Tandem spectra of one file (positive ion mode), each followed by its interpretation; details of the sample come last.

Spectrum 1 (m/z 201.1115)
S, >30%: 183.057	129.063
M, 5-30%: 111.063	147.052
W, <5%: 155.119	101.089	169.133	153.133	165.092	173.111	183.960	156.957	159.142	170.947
Best ion formula, uncertain: C10H17O4+. A better scan would help confirm this. Some main peaks are unassigned, so the spectrum may be mixed. Retention 7.7 min.

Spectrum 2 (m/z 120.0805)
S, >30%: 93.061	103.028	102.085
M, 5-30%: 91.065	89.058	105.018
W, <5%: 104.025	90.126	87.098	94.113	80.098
Best ion formula, uncertain: C8H10N+. A better scan would help confirm this. Some main peaks are unassigned, so the spectrum may be mixed. Retention 7.9 min.

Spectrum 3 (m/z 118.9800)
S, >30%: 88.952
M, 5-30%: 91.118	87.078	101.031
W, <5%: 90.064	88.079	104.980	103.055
Likely inorganic or metal-containing ion. A better scan would help confirm this. Confidence 0.78. Retention 8.7 min.

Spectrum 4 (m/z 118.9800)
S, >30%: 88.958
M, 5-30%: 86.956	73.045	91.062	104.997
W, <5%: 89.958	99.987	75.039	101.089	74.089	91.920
Likely inorganic or metal-containing ion. A better scan would help confirm this. Confidence 0.78. Retention 9.2 min.

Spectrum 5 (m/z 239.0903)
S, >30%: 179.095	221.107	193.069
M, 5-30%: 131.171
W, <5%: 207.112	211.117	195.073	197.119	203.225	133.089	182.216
Best ion formula, uncertain: C12H15O5+. A better scan would help confirm this. Some main peaks are unassigned, so the spectrum may be mixed. Retention 10.5 min.

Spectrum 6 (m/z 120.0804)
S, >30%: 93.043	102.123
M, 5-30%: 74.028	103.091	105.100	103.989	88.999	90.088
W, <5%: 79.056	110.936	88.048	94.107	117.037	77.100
Best ion formula, uncertain: C8H10N+. A better scan would help confirm this. Some main peaks are unassigned, so the spectrum may be mixed. Retention 8.4 min.

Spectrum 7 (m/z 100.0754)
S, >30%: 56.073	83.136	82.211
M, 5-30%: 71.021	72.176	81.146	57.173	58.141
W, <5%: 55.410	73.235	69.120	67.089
Best ion formula, uncertain: C5H10NO+. A better scan would help confirm this. Some main peaks are unassigned, so the spectrum may be mixed. Retention 8.7 min.

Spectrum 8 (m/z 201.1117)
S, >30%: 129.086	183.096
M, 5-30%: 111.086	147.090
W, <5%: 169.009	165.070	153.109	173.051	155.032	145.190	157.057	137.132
Best ion formula, uncertain: C10H17O4+. A better scan would help confirm this. Some main peaks are unassigned, so the spectrum may be mixed. Retention 6.9 min.

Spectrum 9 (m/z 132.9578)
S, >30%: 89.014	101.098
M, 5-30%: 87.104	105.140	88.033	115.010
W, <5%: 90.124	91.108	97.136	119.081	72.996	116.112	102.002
Likely inorganic or metal-containing ion. A better scan would help confirm this. Confidence 0.64. Retention 8.5 min.

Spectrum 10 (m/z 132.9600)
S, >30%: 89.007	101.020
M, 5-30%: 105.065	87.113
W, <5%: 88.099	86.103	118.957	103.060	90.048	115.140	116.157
Likely inorganic or metal-containing ion. A better scan would help confirm this. Confidence 0.78. Retention 11.5 min.

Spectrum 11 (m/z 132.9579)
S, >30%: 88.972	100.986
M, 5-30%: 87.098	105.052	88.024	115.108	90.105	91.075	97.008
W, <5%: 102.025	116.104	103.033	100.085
Likely inorganic or metal-containing ion. A better scan would help confirm this. Confidence 0.66. Retention 7.8 min.

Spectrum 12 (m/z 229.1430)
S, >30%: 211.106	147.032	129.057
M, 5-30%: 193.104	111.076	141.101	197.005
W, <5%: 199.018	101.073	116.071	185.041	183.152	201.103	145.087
Best ion formula, uncertain: C12H21O4+. A better scan would help confirm this. Some main peaks are unassigned, so the spectrum may be mixed. Retention 8.8 min.

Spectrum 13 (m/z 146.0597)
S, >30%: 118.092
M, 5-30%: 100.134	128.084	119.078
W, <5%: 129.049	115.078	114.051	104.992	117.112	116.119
Best ion formula, uncertain: C9H8NO+. A better scan would help confirm this. Some main peaks are unassigned, so the spectrum may be mixed. Retention 9.1 min.

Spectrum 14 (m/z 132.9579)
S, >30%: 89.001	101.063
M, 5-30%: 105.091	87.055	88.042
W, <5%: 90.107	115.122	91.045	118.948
Likely inorganic or metal-containing ion. A better scan would help confirm this. Confidence 0.78. Retention 9.5 min.

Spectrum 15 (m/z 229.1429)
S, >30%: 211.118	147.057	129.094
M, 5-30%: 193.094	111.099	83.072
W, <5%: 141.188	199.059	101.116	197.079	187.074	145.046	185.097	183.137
Best ion formula, uncertain: C12H21O4+. A better scan would help confirm this. Some main peaks are unassigned, so the spectrum may be mixed. Retention 8.4 min.

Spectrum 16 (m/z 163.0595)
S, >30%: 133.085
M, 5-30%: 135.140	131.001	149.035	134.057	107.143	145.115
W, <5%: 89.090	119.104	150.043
Best ion formula, uncertain: C6H11O5+. A better scan would help confirm this. Some main peaks are unassigned, so the spectrum may be mixed. Retention 10.7 min.

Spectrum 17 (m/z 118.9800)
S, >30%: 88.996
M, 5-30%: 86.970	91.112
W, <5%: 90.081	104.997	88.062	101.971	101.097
Likely inorganic or metal-containing ion. A better scan would help confirm this. Confidence 0.78. Retention 11.6 min.

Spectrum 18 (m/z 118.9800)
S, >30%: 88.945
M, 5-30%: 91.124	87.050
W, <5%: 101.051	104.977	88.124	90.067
Likely inorganic or metal-containing ion. A better scan would help confirm this. Confidence 0.78. Retention 9.6 min.

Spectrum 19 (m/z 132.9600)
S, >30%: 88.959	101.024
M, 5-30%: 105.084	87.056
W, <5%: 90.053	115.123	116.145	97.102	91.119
Likely inorganic or metal-containing ion. A better scan would help confirm this. Confidence 0.78. Retention 9.4 min.

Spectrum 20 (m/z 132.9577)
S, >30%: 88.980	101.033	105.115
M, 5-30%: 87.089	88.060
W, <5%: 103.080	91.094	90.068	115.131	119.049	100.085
Likely inorganic or metal-containing ion. A better scan would help confirm this. Confidence 0.76. Retention 10.1 min.

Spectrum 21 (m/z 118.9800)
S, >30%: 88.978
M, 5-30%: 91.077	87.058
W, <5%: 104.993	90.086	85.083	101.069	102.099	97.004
Likely inorganic or metal-containing ion. A better scan would help confirm this. Confidence 0.78. Retention 10.6 min.

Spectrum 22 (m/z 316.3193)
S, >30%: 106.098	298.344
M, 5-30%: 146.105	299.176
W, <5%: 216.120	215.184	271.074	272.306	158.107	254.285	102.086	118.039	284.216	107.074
Best ion formula, uncertain: C19H42NO2+. A better scan would help confirm this. Some main peaks are unassigned, so the spectrum may be mixed. Retention 11.3 min.

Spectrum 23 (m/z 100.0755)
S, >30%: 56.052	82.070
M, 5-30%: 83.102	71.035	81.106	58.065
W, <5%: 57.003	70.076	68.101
Composition C5H10NO+; not identified further. Some main peaks are unassigned, so the spectrum may be mixed. Retention 8.7 min.

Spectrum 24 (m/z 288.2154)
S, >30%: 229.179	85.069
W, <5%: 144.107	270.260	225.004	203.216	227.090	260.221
Best ion formula, uncertain: C15H30NO4+. A better scan would help confirm this. Confidence 0.71. Retention 10.6 min.
Fragment ions: m/z 229.179 C13H25O3+ (loss of C2H5NO)

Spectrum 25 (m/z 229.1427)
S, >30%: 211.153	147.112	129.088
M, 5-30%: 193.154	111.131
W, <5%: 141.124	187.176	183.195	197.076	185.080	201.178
Best ion formula, uncertain: C12H21O4+. A better scan would help confirm this. Some main peaks are unassigned, so the spectrum may be mixed. Retention 7.7 min.

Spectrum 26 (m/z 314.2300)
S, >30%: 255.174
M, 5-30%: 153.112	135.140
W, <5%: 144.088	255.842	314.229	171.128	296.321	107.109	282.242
Best ion formula, uncertain: C17H32NO4+. A better scan would help confirm this. Some main peaks are unassigned, so the spectrum may be mixed. Retention 10.8 min.

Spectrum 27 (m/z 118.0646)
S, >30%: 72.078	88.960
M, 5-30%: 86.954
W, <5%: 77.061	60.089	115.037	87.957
Best ion formula, uncertain: C8H8N+. A better scan would help confirm this. Some main peaks are unassigned, so the spectrum may be mixed. Retention 8.9 min.

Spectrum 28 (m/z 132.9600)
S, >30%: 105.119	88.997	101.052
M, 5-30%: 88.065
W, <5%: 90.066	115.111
Likely inorganic or metal-containing ion. A better scan would help confirm this. Confidence 0.78. Retention 10.7 min.

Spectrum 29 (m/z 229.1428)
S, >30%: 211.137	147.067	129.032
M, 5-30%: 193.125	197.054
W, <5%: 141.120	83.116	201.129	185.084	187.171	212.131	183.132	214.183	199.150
Best ion formula, uncertain: C12H21O4+. A better scan would help confirm this. Some main peaks are unassigned, so the spectrum may be mixed. Retention 9.2 min.

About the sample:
Organism or sample type: Homo sapiens
Instrument: LTQ Orbitrap Velos (Thermo Scientific)
Study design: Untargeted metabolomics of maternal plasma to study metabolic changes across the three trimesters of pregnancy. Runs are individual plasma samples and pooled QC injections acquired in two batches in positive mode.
Material: maternal plasma
Study: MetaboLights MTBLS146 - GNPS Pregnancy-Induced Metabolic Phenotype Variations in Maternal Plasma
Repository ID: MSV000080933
